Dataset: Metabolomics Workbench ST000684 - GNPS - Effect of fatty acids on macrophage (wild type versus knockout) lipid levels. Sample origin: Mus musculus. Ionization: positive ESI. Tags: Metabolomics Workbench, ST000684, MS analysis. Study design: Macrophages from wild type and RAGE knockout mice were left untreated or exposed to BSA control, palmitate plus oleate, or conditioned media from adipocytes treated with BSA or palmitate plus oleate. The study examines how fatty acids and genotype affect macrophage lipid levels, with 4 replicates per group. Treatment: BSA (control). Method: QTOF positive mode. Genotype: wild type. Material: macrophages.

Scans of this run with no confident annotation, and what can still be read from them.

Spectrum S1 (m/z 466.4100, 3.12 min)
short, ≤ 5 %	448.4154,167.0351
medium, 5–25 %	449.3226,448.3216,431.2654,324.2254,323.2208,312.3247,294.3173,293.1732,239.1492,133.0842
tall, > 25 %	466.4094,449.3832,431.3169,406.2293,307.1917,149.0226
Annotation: The ion is C25H56NO6+. A better scan would help confirm this.

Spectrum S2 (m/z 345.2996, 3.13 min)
short, ≤ 5 %	285.1672,95.0866 [C7H11+],71.0872,57.0718
medium, 5–25 %	328.0827,271.2655,253.2522 [C17H33O+]
tall, > 25 %	345.2989 [C20H41O4+ (precursor)],327.2888 [C20H39O3+]
Annotation: Tentatively the lipid MG 17:0 (C20H40O4, [M+H]+).

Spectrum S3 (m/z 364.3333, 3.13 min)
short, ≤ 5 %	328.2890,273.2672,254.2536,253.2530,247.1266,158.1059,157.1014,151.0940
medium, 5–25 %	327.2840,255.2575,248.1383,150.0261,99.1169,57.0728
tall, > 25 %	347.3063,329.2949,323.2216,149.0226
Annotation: Neutral losses: NH3 to 347.3063, H2O + NH3 to 329.2949. Small ions: 99.1169 C7H15+.

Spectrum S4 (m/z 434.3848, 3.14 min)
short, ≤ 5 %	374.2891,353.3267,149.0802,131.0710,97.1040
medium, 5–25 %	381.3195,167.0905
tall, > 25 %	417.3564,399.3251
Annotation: Neutral losses: NH3 to 417.3564.

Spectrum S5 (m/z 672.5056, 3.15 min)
short, ≤ 5 %	655.5099,655.4730 [C37H67O9+],655.4271,595.4941 [C36H67O6+],531.4018,499.4442,467.3939,467.3496,185.0765,184.0728 [C9H12O4+•],171.1009 [C9H15O3+]
medium, 5–25 %	637.4669 [C37H65O8+],483.3678 [C28H51O6+],467.3713 [C28H51O5+],399.2368 [C21H35O7+],381.2276,227.1273 [C12H19O4+]
tall, > 25 %	672.5001 [C37H70NO9+ (precursor)]
Annotation: Tentative composition C37H70NO9+.

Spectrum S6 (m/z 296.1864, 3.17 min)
medium, 5–25 %	279.1583 [C16H23O4+],205.0855
tall, > 25 %	149.0228 [C8H5O3+]
Annotation: Likely Dibutyl phthalate, CCCCOC(=O)c1ccccc1C(=O)OCCCC or a close isomer (C16H22O4, [M+NH4]+). Likely class: Benzene and substituted derivatives.
Candidates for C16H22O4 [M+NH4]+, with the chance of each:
- Dibutyl phthalate, CCCCOC(=O)c1ccccc1C(=O)OCCCC, p=0.45
- Diisobutyl phthalate, CC(C)COC(=O)c1ccccc1C(=O)OCC(C)C, p=0.03
- none of these, p=0.52

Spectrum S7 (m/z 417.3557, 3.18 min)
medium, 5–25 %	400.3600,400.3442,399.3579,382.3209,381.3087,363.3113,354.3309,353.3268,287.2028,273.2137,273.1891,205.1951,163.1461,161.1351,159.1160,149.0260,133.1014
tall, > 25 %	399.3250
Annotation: Tentative composition C24H49O5+. This spectrum alone may not be enough to confirm it.

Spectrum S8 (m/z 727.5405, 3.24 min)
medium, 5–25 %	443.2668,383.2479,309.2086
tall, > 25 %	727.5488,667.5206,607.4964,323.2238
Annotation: Candidate ion formulas, none certain: C40H76N2O7P+ 0.12. Neutral losses: C2H4O2 to 667.5206.

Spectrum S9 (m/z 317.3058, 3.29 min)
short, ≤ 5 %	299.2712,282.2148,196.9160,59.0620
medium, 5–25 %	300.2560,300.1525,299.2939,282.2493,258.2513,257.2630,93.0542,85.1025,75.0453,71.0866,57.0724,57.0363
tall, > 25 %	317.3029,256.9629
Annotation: The ion is C19H41O3+.

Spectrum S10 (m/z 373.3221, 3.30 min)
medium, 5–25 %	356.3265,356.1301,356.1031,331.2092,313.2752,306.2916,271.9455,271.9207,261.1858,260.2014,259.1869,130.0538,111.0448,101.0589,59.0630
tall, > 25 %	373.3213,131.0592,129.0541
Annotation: Small ions: 111.0448 C6H7O2+.

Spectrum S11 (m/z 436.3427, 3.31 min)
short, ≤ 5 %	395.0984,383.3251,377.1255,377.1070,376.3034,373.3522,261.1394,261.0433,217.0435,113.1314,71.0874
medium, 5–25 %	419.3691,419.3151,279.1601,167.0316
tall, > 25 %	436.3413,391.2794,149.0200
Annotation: Tentative composition C26H46NO4+. A better scan would help confirm this. Much of the strong signal is not assigned to this ion.

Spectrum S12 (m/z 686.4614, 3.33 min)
medium, 5–25 %	686.4514,408.3025 [C28H40O2+•],205.0840,167.0335 [C8H7O4+]
tall, > 25 %	391.2834 [C24H39O4+],279.1593 [C16H23O4+],149.0218
Annotation: Tentative composition C40H64NO8+. This ion alone may not settle the call.

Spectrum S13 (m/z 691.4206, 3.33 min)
tall, > 25 %	691.4192 [C40H60NaO8+ (precursor)],413.2661,301.1396 [C16H22NaO4+]
Annotation: Tentative composition C40H60NaO8+. A better scan would help confirm this.

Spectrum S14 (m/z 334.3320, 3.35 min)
short, ≤ 5 %	299.2935,71.0871,57.0723
medium, 5–25 %	334.3311 [C19H44NO3+ (precursor)],93.0557 [C3H9O3+],75.0453,57.0361
tall, > 25 %	317.3041 [C19H41O3+]
Annotation: Tentatively the lipid MG O-16:0 (C19H40O3, [M+NH4]+).

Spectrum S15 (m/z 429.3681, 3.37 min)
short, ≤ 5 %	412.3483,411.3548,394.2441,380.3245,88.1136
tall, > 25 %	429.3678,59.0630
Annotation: Tentative composition C24H49N2O4+. This ion alone may not settle the call.
